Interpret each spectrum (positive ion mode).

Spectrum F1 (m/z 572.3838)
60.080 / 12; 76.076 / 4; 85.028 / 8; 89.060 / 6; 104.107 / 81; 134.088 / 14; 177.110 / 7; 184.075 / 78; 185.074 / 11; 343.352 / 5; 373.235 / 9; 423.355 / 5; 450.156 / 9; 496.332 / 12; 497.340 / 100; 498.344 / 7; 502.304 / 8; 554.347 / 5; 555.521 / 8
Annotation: Fragments with one fitting formula: 104.107 C5H14NO+, 89.060 C4H9O2+, 60.080 C3H10N+. Often a marker: 104.107 (choline); isomers are possible. tR 325 s.

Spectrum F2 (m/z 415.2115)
43.018 / 19 C2H3O+; 45.033 / 7 C2H5O+; 45.045 / 31; 46.066 / 7; 69.034 / 8 C4H5O+; 71.050 / 13 C4H7O+; 91.056 / 10; 93.067 / 10; 107.087 / 11; 109.100 / 7 C8H13+; 117.018 / 10 C4H5O4+; 119.086 / 100 C9H11+; 120.091 / 11; 133.087 / 12; 135.081 / 37 C9H11O+; 136.082 / 12; 147.103 / 6; 158.080 / 9; 199.148 / 11 C15H19+; 219.175 / 9 C15H23O+; 315.167 / 8; 322.266 / 7
Annotation: C24H31O6+; most likely C24H30O6 as [M+H]+. No structure assigned. tR 327 s.
Structure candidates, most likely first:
- Dimethyldibenzylidene sorbitol, Cc1ccc(C2OC3COC(c4ccc(C)c(C)c4)OC3C(C(O)CO)O2)cc1C as [M+H]+ (14%)
- COCC(Cc1ccc(OC)c(OC)c1)C(COC)Cc1cc(OC)c2c(c1)OCO2 as [M+H-H2O]+ (3%)
- none of these (83%)

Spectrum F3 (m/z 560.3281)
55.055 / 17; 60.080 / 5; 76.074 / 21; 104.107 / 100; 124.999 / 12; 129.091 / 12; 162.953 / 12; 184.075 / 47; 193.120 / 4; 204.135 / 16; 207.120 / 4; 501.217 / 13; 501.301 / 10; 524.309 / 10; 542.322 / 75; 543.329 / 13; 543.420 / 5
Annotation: Fragments with one fitting formula: 104.107 C5H14NO+, 60.080 C3H10N+. Often a marker: 104.107 (choline); isomers are possible. tR 337 s.

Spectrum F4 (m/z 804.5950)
43.015 / 11; 44.048 / 8; 45.044 / 19; 76.076 / 27 C3H10NO+; 165.011 / 19; 184.073 / 100; 185.077 / 37; 186.079 / 15; 329.243 / 7; 353.211 / 16 C23H29O3+; 369.336 / 21 C23H45O3+; 385.271 / 26; 387.289 / 14 C25H39O3+; 418.300 / 7; 420.324 / 26; 444.321 / 9 C24H47NO4P+; 520.317 / 11 C29H47NO5P+; 663.568 / 9; 664.563 / 8; 729.593 / 29 C46H82O4P+; 745.474 / 15; 804.587 / 50 C47H83NO7P+ (precursor)
Annotation: Ion formula probably C47H83NO7P+. Likely class: Glycerophospholipids. tR 353 s.

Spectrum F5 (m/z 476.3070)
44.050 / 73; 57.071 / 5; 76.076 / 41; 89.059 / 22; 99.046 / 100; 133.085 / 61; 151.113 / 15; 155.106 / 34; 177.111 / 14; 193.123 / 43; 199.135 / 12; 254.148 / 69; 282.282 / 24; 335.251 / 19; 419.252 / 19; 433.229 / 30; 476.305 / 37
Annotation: Fragments with one fitting formula: 89.059 C4H9O2+, 76.076 C3H10NO+, 44.050 C2H6N+. Often a marker: 89.059 (polyethylene glycol unit); isomers are possible. tR 356 s.

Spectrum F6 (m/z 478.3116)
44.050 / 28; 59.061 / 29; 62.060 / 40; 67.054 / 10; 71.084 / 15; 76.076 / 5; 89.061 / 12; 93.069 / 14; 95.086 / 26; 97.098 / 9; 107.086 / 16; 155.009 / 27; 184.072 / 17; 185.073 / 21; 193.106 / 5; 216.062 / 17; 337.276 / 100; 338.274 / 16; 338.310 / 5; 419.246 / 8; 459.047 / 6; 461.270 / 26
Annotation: Fragments with one fitting formula: 107.086 C8H11+, 95.086 C7H11+, 76.076 C3H10NO+, 71.084 C5H11+, 62.060 C2H8NO+, 59.061 C2H7N2+, 44.050 C2H6N+. tR 360 s.

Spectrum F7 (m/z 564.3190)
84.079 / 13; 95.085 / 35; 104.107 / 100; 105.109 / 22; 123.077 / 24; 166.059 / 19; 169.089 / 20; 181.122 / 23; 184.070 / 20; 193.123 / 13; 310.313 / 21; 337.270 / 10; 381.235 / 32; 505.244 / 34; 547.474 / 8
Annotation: Mass differences fit C3H9N to 505.244. Fragments with one fitting formula: 104.107 C5H14NO+, 95.085 C7H11+. Often a marker: 104.107 (choline); isomers are possible. tR 379 s.

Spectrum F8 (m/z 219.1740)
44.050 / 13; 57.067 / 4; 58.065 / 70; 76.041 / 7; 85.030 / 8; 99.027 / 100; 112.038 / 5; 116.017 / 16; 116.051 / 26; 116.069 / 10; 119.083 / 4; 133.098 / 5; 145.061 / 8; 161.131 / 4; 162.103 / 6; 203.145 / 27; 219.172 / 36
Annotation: Ion formula probably C15H23O+. This spectrum alone may not be enough to confirm it. Much of the strong signal is not assigned to this ion. tR 380 s.

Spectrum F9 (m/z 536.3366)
40.962 / 15; 104.106 / 100 C5H14NO+; 105.111 / 4; 123.117 / 6 C9H15+; 124.119 / 4; 184.073 / 44; 281.048 / 9; 477.220 / 8; 500.317 / 4; 518.322 / 41 C26H49NO7P+; 519.320 / 7
Annotation: C26H51NO8P+; most likely C26H50NO8P as [M+H]+. No structure assigned. Likely class: Glycerophospholipids. tR 387 s.

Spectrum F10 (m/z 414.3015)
43.018 / 21 C2H3O+; 45.033 / 18 C2H5O+; 45.045 / 34; 76.039 / 10 C2H6NO2+; 89.059 / 5; 109.101 / 6 C8H13+; 119.085 / 100 C9H11+; 121.095 / 7; 135.078 / 15; 146.101 / 8; 158.080 / 11 C7H12NO3+; 163.108 / 8; 175.147 / 5 C13H19+; 193.187 / 6; 211.145 / 6; 216.143 / 10; 224.123 / 6; 231.169 / 13; 238.144 / 13 C13H20NO3+; 332.988 / 5; 339.261 / 6; 340.269 / 8
Annotation: Ion formula probably C26H40NO3+. tR 392 s.

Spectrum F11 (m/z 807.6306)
184.072 / 100; 185.075 / 8; 748.566 / 7 C42H80NNaO6P+; 807.628 / 31 C45H89N2NaO6P+ (precursor)
Annotation: Ion formula probably C45H89N2NaO6P+. Another ion of the same compound would help confirm this. tR 406 s.

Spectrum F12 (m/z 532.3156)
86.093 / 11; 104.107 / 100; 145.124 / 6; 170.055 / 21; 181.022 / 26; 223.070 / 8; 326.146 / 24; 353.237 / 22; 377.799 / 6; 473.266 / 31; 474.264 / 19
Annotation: Fragments with one fitting formula: 170.055 C6H8N3O3+, 104.107 C5H14NO+. Often a marker: 104.107 (choline); isomers are possible. tR 420 s.

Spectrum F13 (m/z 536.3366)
43.017 / 12 C2H3O+; 104.107 / 92 C5H14NO+; 147.063 / 20; 184.074 / 100; 281.052 / 11; 282.048 / 12; 282.275 / 5; 416.032 / 5; 477.236 / 9; 518.325 / 51 C26H49NO7P+; 519.332 / 12; 536.332 / 14 C26H51NO8P+ (precursor)
Annotation: C26H51NO8P+; most likely C26H50NO8P as [M+H]+. No structure assigned. tR 429 s.

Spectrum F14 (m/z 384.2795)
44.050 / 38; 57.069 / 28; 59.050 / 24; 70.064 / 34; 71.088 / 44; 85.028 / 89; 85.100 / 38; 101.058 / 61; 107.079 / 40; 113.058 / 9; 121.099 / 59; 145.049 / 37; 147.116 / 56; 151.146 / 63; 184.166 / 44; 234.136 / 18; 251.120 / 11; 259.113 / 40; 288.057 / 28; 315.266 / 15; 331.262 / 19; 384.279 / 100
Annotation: Fragments with one fitting formula: 147.116 C11H15+, 85.100 C6H13+, 85.028 C4H5O2+, 70.064 C4H8N+, 57.069 C4H9+, 44.050 C2H6N+. Often a marker: 70.064 (proline immonium); isomers are possible. tR 443 s.

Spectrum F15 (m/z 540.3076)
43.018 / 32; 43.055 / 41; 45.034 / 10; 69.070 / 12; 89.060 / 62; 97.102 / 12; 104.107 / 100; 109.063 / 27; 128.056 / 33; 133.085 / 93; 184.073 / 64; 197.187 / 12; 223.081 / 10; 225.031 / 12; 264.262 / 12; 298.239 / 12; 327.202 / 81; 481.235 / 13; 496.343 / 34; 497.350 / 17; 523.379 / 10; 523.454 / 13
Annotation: Mass differences fit C3H9N to 481.235. Fragments with one fitting formula: 104.107 C5H14NO+, 97.102 C7H13+, 89.060 C4H9O2+, 69.070 C5H9+, 45.034 C2H5O+, 43.055 C3H7+, 43.018 C2H3O+. Often a marker: 104.107 (choline), 89.060 (polyethylene glycol unit); isomers are possible. tR 443 s.

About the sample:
Species: Homo sapiens
Mass spectrometer: 6545 Q-TOF LC/MS
Dose: 10 uL injection
Dataset: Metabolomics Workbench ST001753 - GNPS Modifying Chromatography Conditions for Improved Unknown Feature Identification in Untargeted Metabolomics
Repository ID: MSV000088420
